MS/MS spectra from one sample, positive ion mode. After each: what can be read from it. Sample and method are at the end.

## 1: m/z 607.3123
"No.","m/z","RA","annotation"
"1","484.2437","10","C26H34N3O6+"
"2","482.2406","6",""
"3","304.1668","7","C16H22N3O3+"
"4","303.1692","23","C17H23N2O3+"
"5","303.1378","5","C21H19O2+"
"6","302.1547","5","C21H20NO+"
"7","301.1544","17","C17H21N2O3+"
"8","287.1365","11",""
"9","182.0824","9","C9H12NO3+"
"10","181.1048","14",""
"11","180.1013","100","C10H14NO2+"
"12","124.0743","5",""
ID: C33H43N4O7+; most likely C33H42N4O7 as [M+H]+. No structure assigned. Retention 271 s.

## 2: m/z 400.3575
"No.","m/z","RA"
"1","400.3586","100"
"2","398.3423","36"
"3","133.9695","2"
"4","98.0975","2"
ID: Ion formula probably C27H46NO+. Retention 295 s.

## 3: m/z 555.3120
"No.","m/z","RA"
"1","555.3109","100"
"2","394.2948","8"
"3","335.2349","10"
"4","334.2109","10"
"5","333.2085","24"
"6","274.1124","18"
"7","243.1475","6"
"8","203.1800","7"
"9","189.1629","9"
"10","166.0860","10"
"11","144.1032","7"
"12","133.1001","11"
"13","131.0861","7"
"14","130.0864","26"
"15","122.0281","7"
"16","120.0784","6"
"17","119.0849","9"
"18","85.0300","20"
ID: By mass alone: 131.0861 C10H11+, 119.0849 C9H11+. No formula scored well. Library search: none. Retention 316 s.

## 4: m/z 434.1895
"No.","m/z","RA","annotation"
"1","434.1891","100","C17H32N5O4S2+ (precursor)"
"2","416.1787","12","C17H30N5O3S2+"
"3","392.1780","26","C15H30N5O3S2+"
"4","374.1686","11","C15H28N5O2S2+"
"5","347.1579","5","C14H27N4O2S2+"
"6","323.1552","18","C15H23N4O2S+"
"7","306.1298","9","C12H24N3O2S2+"
"8","304.1149","5","C12H22N3O2S2+"
"9","289.1698","6","C12H25N4O2S+"
"10","272.1430","7","C12H22N3O2S+"
"11","267.1809","5","C13H23N4O2+"
"12","257.1977","11","C12H25N4O2+"
"13","240.1706","6","C12H22N3O2+"
"14","235.0567","7",""
"15","201.0705","31",""
"16","169.0976","40","C8H13N2O2+"
"17","159.0582","10","C6H11N2OS+"
"18","127.0872","21","C6H11N2O+"
ID: C17H32N5O4S2+; most likely C17H31N5O4S2 as [M+H]+. No structure assigned. This scan alone may not settle the call. Retention 25 s.

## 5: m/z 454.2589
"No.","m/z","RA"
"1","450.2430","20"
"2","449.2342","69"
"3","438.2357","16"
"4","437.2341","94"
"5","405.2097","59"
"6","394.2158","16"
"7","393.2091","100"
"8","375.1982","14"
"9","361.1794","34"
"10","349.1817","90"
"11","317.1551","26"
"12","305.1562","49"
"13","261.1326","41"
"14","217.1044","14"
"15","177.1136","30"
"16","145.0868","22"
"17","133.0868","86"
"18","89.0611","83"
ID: Precursor loses NH3 to 437.2341. By mass alone: 145.0868 C7H13O3+, 133.0868 C6H13O3+. Commonly read as 133.0868 (polyethylene glycol unit), though other structures fit. No formula scored well. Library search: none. Retention 218 s.

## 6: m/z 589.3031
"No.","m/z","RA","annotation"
"1","589.3035","5","C33H41N4O6+ (precursor)"
"2","467.2426","5",""
"3","466.2335","6","C26H32N3O5+"
"4","465.2250","4","C28H33O6+"
"5","464.2188","5","C26H30N3O5+"
"6","344.1689","22",""
"7","343.1657","100","C19H23N2O4+"
ID: [M+H]+ of C33H40N4O6; best candidate, uncertain: C=CC1=C(C)C(CC2=NC(=Cc3[nH]c(CC4NC(=O)C(C)=C4CC)c(C)c3CCC(=O)O)C(CCC(=O)O)=C2C)NC1=O. Retention 247 s.
Chance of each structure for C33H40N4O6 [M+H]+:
  0.55 C=CC1=C(C)C(CC2=NC(=Cc3[nH]c(CC4NC(=O)C(C)=C4CC)c(C)c3CCC(=O)O)C(CCC(=O)O)=C2C)NC1=O
  0.45 other

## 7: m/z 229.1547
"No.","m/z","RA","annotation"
"1","229.1550","86","C11H21N2O3+ (precursor)"
"2","143.0890","6",""
"3","142.0863","100","C7H12NO2+"
"4","124.0763","4",""
"5","116.0717","4","C5H10NO2+"
"6","114.0913","4","C6H12NO+"
"7","114.0565","9",""
"8","96.0816","6","C6H10N+"
"9","70.0671","13",""
ID: [M]+ of C11H21N2O3; best candidate, uncertain: Tmap, CC(C(=O)N1CCCC1C(=O)[O-])[N+](C)(C)C. Retention 16 s.
Chance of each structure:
  0.69 Tmap, CC(C(=O)N1CCCC1C(=O)[O-])[N+](C)(C)C as [M]+
  0.03 C[N+](C)(C)CCC(=O)N1CCCC1C(=O)O as [M]+ (in silico)
  0.28 other

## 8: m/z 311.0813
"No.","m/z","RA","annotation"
"1","311.0815","18","C12H15N4O4S+ (precursor)"
"2","245.1030","11","C12H13N4O2+"
"3","230.0804","4",""
"4","218.0231","6","C6H8N3O4S+ (piece *S(=O)(=O)Nc1cc(OC)nc(OC)n1)"
"5","173.0581","9",""
"6","157.0796","6",""
"7","157.0492","3",""
"8","156.0770","100","C6H10N3O2+ (piece *Nc1cc(OC)nc(OC)n1)"
"9","156.0114","36","C6H6NO2S+ (piece *S(=O)(=O)c1ccc(N)cc1)"
"10","155.0687","7",""
"11","154.0611","13","C6H8N3O2+ (piece *Nc1cc(OC)nc(OC)n1)"
"12","141.0537","5",""
"13","127.0505","4",""
"14","108.0450","36","C6H6NO+"
"15","92.0506","8",""
ID: [M+H]+ of C12H14N4O4S, probably Sulfadimethoxine, COc1cc(NS(=O)(=O)c2ccc(N)cc2)nc(OC)n1. Retention 231 s.
Chance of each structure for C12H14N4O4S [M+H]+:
  0.79 Sulfadimethoxine, COc1cc(NS(=O)(=O)c2ccc(N)cc2)nc(OC)n1
  0.09 sulphamoprine, COc1cc(OC)nc(NS(=O)(=O)c2ccc(N)cc2)n1
  0.05 Sulfadoxine, COc1ncnc(NS(=O)(=O)c2ccc(N)cc2)c1OC
  0.07 other

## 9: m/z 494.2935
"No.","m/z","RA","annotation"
"1","494.2941","16","C27H44NO5S+ (precursor)"
"2","416.3409","5",""
"3","415.3400","31",""
"4","414.3365","100","C27H44NO2+"
"5","397.3292","20",""
"6","396.3277","59","C27H42NO+"
ID: C27H44NO5S+; most likely C27H43NO5S as [M+H]+. No structure assigned. Retention 252 s.

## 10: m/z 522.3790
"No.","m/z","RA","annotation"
"1","486.3629","10",""
"2","470.3566","9",""
"3","469.3533","37",""
"4","468.3474","83","C30H46NO3+"
"5","355.2609","9",""
"6","338.2572","25",""
"7","337.2532","100",""
"8","320.2441","14",""
"9","319.2427","30",""
"10","241.1986","10",""
"11","227.1774","9",""
"12","227.1426","26","C16H19O+"
"13","214.1446","19","C11H20NO3+"
"14","213.1647","18","C16H21+"
"15","209.1318","17","C16H17+"
"16","199.1502","11",""
"17","159.1180","9","C12H15+"
"18","132.1020","49","C6H14NO2+"
ID: Composition C30H52NO6+; not identified further. Retention 329 s.

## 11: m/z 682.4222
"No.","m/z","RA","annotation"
"1","665.3900","33",""
"2","221.1365","25",""
"3","177.1114","100","C8H17O4+"
"4","133.0861","91","C6H13O3+"
"5","131.0706","21","C6H11O3+"
"6","101.0593","17","C5H9O2+"
"7","89.0608","68",""
ID: C29H64NO16+; most likely C29H60O16 as [M+NH4]+. No structure assigned. Retention 201 s.
Chance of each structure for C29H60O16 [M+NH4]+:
  0.09 OCCOCCOCCOCCOCCOCCOCCOCC(O)COCCOCCOCCOCCOCCOCCO (in silico)
  0.05 COC(O)COCCOCCOCCOCCOCCOCCOCCOCCOCCOCCOCCOCCOCCO
  0.03 OCCOCCOCCOCCOCCOCCOCC(O)CC(O)COCCOCCOCCOCCOCCOCCO (in silico)
  0.83 other

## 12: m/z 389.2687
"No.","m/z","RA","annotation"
"1","372.2624","19",""
"2","371.2590","100","C24H35O3+"
"3","354.2517","19",""
"4","353.2473","87","C24H33O2+"
"5","335.2384","25","C24H31O+"
"6","259.1686","24","C17H23O2+"
"7","255.1744","14","C18H23O+"
"8","252.1887","19","C19H24+•"
"9","245.1534","20","C16H21O2+"
"10","229.1602","14","C16H21O+"
"11","211.1494","19","C16H19+"
"12","197.1328","22","C15H17+"
"13","185.1330","19","C14H17+"
"14","173.1320","15","C13H17+"
"15","159.1176","25","C12H15+"
"16","157.1009","16","C12H13+"
"17","145.1018","19","C11H13+"
"18","133.0999","14",""
ID: Likely CC(CCC(=O)O)C1CCC2C3C(O)C(O)C4CC(O)CCC4(C)C3CC(O)C12C or a close isomer (C24H40O6, [M+H-2H2O]+). Likely class: Steroids and steroid derivatives. Retention 309 s.
Chance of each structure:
  0.11 3beta,7alpha,12alpha-Trihydroxychol-5-en-24-oic Acid, CC(CCC(=O)O)C1CCC2C3C(O)C=C4CC(O)CCC4(C)C3CC(O)C12C as [M+H-H2O]+
  0.05 CC(CCC(=O)O)C1CCC2C3C(O)C(O)C4CC(O)CCC4(C)C3CC(O)C12C as [M+H-2H2O]+
  0.04 CC(CCC(=O)O)C1CCC2C3C(=O)C(O)C4CC(O)CCC4(C)C3CCC12C as [M+H-H2O]+
  0.80 other

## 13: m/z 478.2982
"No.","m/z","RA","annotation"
"1","478.2981","28","C27H44NO4S+ (precursor)"
"2","399.3444","7",""
"3","398.3424","33","C27H44NO+"
"4","382.3457","3",""
"5","381.3344","30",""
"6","380.3325","100","C27H42N+"
ID: Ion formula probably C27H44NO4S+. Retention 265 s.

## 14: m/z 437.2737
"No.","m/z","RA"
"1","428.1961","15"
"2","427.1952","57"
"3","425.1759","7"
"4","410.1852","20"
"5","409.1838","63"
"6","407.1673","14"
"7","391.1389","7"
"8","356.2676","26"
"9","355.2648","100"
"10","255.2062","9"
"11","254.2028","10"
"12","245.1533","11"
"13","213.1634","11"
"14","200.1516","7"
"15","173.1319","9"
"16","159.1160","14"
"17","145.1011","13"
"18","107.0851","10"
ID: By mass alone: 173.1319 C13H17+, 145.1011 C11H13+, 107.0851 C8H11+. No formula scored well. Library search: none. Retention 312 s.

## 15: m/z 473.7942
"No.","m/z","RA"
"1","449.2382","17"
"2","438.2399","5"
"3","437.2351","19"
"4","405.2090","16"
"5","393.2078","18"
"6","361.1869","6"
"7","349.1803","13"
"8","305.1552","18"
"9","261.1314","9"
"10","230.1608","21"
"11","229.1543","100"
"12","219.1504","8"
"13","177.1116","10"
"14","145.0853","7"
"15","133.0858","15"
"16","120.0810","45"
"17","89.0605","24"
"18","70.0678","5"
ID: By mass alone: 120.0810 C8H10N+, 89.0605 C4H9O2+. Commonly read as 120.0810 (phenylalanine immonium), 89.0605 (polyethylene glycol unit), though other structures fit. No formula scored well. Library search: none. Retention 222 s.

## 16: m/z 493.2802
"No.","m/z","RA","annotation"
"1","493.2812","100","C28H37N4O4+ (precursor)"
"2","464.2552","16","C27H34N3O4+"
"3","419.1925","8",""
"4","322.1428","9",""
"5","267.0936","8",""
"6","266.0891","26",""
"7","265.0856","84","C17H13O3+"
"8","251.0724","31",""
"9","230.2070","7",""
"10","229.2024","15","C11H25N4O+"
"11","214.1908","11","C11H24N3O+"
"12","212.1740","12",""
"13","188.0932","7",""
"14","173.1279","9","C8H17N2O2+"
"15","155.1194","30",""
"16","120.0578","10","C8H8O+•"
"17","119.0502","11","C8H7O+"
"18","97.0276","9","C5H5O2+"
ID: Tentatively O=C1C2c3cc(ccc3OC2c2ccc(O)cc2)C2CC(O)=NCCCN1CCCCNCCCN2 or a related isomer (C28H36N4O4, [M+H]+). Retention 180 s.
Chance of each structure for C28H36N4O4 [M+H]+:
  0.35 O=C1C2c3cc(ccc3OC2c2ccc(O)cc2)C2CC(O)=NCCCN1CCCCNCCCN2
  0.12 O=C1CC2NCCCNCCCCN(CCCN1)C(=O)C=Cc1ccc(O)c(c1)Oc1ccc2cc1
  0.11 O=C1CC2NCCCNCCCCN(CCCN1)C(=O)C1c3c(cccc32)OC1c1ccc(O)cc1
  0.06 O=C1CC2NCCCCNCCCN(CCCN1)C(=O)C1c3cc2ccc3OC1c1ccc(O)cc1
  0.36 other

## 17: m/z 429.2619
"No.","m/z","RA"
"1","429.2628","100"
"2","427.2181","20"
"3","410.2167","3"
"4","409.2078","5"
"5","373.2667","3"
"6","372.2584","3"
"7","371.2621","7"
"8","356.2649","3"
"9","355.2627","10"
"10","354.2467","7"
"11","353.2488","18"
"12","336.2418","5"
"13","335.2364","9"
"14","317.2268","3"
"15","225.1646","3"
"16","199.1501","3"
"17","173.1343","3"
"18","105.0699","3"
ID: Ion formula probably C24H38NaO5+. This scan alone may not settle the call. Retention 292 s.

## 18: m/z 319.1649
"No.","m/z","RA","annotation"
"1","195.0833","11",""
"2","194.0809","73","C10H12NO3+"
"3","176.0688","11",""
"4","167.0898","7",""
"5","166.0862","63","C9H12NO2+"
"6","149.0809","15",""
"7","148.0759","100","C9H10NO+"
"8","138.0889","5",""
"9","136.0748","9",""
"10","135.0668","9",""
"11","134.0610","20","C8H8NO+"
"12","124.0751","8","C7H10NO+"
"13","120.0798","5",""
"14","106.0651","11","C7H8N+"
ID: C17H23N2O4+; most likely C17H22N2O4 as [M+H]+. No structure assigned. Retention 233 s.

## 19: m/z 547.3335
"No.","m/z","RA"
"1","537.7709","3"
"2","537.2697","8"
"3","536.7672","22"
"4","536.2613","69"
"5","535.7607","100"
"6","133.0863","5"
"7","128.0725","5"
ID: Composition C24H51O13+; not identified further. This scan alone may not settle the call. Much of the strong signal is not assigned to this ion. Retention 198 s.

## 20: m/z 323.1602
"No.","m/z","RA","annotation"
"1","182.0800","19",""
"2","165.0738","12",""
"3","164.0702","100","C9H10NO2+"
"4","137.0786","6",""
"5","136.0761","32","C8H10NO+"
"6","124.0757","42","C7H10NO+"
"7","122.0612","5",""
ID: Ion formula probably C16H23N2O5+. Retention 188 s.

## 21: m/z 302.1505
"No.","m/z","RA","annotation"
"1","285.1220","7","C16H17N2O3+"
"2","170.0598","9","C11H8NO+"
"3","160.0938","9",""
"4","160.0741","5",""
"5","159.0914","100","C10H11N2+"
"6","144.0813","13","C10H10N+"
"7","143.0812","6","C6H11N2O2+"
"8","142.0676","9",""
"9","132.0814","38","C9H10N+"
"10","130.0649","26","C9H8N+"
"11","125.0710","6","C6H9N2O+"
"12","116.0707","12","C5H10NO2+"
"13","114.0602","7",""
ID: Likely trp-pro, NC(Cc1c[nH]c2ccccc12)C(=O)N1CCCC1C(=O)O or a close isomer (C16H19N3O3, [M+H]+). Retention 169 s.
Chance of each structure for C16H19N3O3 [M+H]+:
  0.85 trp-pro, NC(Cc1c[nH]c2ccccc12)C(=O)N1CCCC1C(=O)O
  0.15 other

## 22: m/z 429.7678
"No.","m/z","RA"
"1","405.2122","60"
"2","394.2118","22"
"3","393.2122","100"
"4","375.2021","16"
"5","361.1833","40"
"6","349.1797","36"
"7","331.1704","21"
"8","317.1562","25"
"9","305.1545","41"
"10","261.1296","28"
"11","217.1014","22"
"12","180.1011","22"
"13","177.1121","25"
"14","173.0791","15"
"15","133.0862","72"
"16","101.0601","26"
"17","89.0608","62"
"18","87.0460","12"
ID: By mass alone: 101.0601 C5H9O2+, 89.0608 C4H9O2+. Commonly read as 89.0608 (polyethylene glycol unit), though other structures fit. No formula scored well. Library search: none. Retention 215 s.

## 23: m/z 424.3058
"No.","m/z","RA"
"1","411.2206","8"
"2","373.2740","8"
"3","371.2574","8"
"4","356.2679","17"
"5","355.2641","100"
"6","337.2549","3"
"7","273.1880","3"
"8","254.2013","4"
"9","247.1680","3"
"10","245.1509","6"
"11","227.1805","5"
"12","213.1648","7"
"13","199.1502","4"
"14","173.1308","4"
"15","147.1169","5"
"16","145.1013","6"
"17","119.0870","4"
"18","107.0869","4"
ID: Ion formula probably C24H42NO5+. Retention 310 s.

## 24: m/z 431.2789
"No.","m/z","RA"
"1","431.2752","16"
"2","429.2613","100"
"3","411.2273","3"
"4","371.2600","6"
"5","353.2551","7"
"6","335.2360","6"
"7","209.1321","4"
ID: Ranked ion formulas (unconfirmed): C26H39O5+ 0.76. If right, neutral C26H38O5, [M+H]+. If C26H39O5+: main product ions: 371.2600 C24H35O3+, 335.2360 C24H31O+. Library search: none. Retention 291 s.

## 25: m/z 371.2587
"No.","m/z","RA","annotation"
"1","371.2588","100","C24H35O3+ (precursor)"
"2","355.2639","58",""
"3","353.2480","46","C24H33O2+"
"4","335.2377","13","C24H31O+"
"5","259.1685","18","C17H23O2+"
"6","247.1699","13","C16H23O2+"
"7","245.1536","16","C16H21O2+"
"8","213.1639","18","C16H21+"
"9","211.1480","17","C16H19+"
"10","199.1487","21","C15H19+"
"11","185.1330","19","C14H17+"
"12","171.1160","14","C13H15+"
"13","159.1170","26","C12H15+"
"14","157.1012","17","C12H13+"
"15","147.1162","13","C11H15+"
"16","145.1009","27","C11H13+"
"17","119.0857","15","C9H11+"
"18","107.0865","13","C8H11+"
ID: Composition C24H35O3+; not identified further. Likely class: Steroids and steroid derivatives. Possibly formed in the source. Retention 309 s.

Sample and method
Source: Homo sapiens
Acquired on: impact
Sample metadata: clinical group: Crohn's disease; treatment: surgery (ileocolonic resection or colectomy); material: feces
Project: SEED Grants - IBD Fecal
Repository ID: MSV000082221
